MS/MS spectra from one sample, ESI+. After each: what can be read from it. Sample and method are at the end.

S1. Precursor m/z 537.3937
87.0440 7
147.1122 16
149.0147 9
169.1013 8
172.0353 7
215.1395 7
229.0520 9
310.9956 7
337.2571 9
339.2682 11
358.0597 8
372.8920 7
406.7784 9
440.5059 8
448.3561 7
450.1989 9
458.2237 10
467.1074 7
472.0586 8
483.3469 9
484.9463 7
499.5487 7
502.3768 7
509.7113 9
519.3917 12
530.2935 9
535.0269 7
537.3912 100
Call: Composition C30H53N2O6+; not identified further. A better scan would help confirm this. Eluted at 225 s.

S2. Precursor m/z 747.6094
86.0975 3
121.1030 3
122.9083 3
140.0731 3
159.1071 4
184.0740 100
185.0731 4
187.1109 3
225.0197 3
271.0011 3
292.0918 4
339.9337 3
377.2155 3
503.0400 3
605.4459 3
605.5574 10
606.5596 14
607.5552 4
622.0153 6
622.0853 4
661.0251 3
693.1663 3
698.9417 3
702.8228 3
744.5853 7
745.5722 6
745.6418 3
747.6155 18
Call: Ranked ion formulas (unconfirmed): C41H83N2O9+ 0.16. Eluted at 326 s.

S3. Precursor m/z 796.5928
87.0554 3
97.1031 3
101.0185 3
125.0000 2
146.9790 5
149.1302 4
184.0734 100 C5H15NO4P+
185.0746 5
186.0776 4
235.0716 4
337.2070 2
389.6598 3
392.2902 3
428.7275 3
450.9473 2
520.3403 2
655.5498 3
656.5574 4
686.2502 2
692.1378 3
735.5180 7
747.4908 2
750.4407 3
788.5602 3
790.5445 3
792.5878 4
794.5667 5
794.6080 16
Call: Likely formula C45H82NO8P ([M+H]+, ion C45H83NO8P+). Likely class: Glycerophospholipids. Confidence 0.80. Eluted at 404 s.

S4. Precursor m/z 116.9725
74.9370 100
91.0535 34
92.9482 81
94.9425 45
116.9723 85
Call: Ion formula probably C2H3ClNaO2+. Eluted at 554 s.

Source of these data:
Organism: Homo sapiens
MS platform: impact
Method: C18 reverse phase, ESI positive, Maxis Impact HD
Extract: ethanol-water (9:1)
Material: feces
Clinical group: healthy
Time: day 0
Study: Malawi Legume Study
